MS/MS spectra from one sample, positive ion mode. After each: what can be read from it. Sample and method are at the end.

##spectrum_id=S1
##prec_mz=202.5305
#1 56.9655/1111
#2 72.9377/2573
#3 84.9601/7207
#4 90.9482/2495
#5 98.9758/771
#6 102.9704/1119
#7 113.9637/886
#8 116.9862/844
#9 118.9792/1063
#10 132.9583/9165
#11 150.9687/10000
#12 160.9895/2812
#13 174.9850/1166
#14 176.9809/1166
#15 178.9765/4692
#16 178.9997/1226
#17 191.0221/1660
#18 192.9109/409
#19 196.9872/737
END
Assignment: Likely inorganic or metal-containing ion. (p = 0.80). RT = 0.7 min

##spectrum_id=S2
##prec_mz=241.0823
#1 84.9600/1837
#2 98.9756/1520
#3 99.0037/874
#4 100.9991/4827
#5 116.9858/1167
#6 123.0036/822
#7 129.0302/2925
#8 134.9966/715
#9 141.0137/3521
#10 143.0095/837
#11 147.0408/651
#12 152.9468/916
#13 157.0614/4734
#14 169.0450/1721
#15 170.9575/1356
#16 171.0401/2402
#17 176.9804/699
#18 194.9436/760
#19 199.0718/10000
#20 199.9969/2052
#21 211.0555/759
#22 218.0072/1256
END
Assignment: Formula candidates: C10H13N2O5+ (46% of fragment height). Neutral losses: C2H2O to 199.0718. Small ions: 171.0401 C6H7N2O4+. RT = 0.8 min

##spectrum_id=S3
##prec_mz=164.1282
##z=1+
#1 58.0658/1433 "C3H8N+"
#2 88.0759/333 "C4H10NO+ (loss of C3H8O2)"
#3 99.0034/195
#4 100.0243/137
#5 102.0916/2095 "C5H12NO+ (loss of C2H6O2)"
#6 113.0190/234
#7 118.0863/128 "C5H12NO2+ (loss of C2H6O)"
#8 118.9675/103
#9 120.1020/2373 "C5H14NO2+ (loss of C2H4O)"
#10 122.0192/395
#11 132.0034/118
#12 141.0249/96
#13 150.0141/326
#14 164.1279/10000 "C7H18NO3+ precursor"
END
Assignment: [M]+ of C7H18NO3; best candidate, uncertain: tris(2-hydroxyethyl)-methylazanium, C[N+](CCO)(CCO)CCO. (p = 0.67). RT = 0.2 min.
Chance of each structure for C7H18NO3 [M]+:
- tris(2-hydroxyethyl)-methylazanium, C[N+](CCO)(CCO)CCO (67%)
- 1-hydroxyethyl-bis(2-hydroxyethyl)-methylazanium, CC(O)[N+](C)(CCO)CCO (3%)
- something else (30%)

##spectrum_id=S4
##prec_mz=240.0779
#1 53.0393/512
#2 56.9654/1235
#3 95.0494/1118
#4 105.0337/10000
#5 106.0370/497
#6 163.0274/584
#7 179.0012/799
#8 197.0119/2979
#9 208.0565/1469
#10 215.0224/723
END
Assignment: Small ions: 95.0494 C6H7O+, 53.0393 C4H5+. RT = 5.9 min

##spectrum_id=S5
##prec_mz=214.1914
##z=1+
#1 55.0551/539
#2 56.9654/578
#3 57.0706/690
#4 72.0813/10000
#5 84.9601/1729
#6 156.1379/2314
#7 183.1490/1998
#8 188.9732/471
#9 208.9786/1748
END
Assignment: Formula candidates: C11H24N3O+ (62% of fragment height). The first would be C11H23N3O as [M+H]+. Under C11H24N3O+: fragment formulas: 183.1490 C10H19N2O+, 156.1379 C9H18NO+, 72.0813 C4H10N+, 57.0706 C4H9+, 55.0551 C4H7+. Neutral losses: CH5N to 183.1490. RT = 3.5 min

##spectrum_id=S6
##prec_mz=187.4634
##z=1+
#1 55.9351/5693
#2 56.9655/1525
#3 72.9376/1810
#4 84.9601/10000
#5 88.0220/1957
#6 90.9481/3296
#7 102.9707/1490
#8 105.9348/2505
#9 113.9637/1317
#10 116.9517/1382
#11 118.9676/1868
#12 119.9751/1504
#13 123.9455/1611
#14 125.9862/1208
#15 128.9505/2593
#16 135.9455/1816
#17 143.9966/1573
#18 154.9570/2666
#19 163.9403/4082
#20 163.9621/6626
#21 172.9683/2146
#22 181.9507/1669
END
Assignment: Likely inorganic or metal-containing ion. (p = 0.80). RT = 2.4 min

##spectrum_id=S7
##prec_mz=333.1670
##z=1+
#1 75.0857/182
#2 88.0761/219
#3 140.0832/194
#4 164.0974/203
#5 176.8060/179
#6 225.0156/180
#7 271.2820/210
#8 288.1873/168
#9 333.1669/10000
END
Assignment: The ion is C17H26NaO5+. This ion alone may not settle the call. RT = 5.3 min

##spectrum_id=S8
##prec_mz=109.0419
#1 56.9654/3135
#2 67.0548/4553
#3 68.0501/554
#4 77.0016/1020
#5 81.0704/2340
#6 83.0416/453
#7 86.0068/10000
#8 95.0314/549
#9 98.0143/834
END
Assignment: No confident match or formula. RT = 4.7 min

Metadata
Instrument: Q Exactive Plus
Method: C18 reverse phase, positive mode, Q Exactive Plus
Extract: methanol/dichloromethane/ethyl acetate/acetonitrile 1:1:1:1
Material: backyard soil
State: OK
Setting: city: Binger
Data set: Universtiy of Oklahoma USA soils 2019
Repository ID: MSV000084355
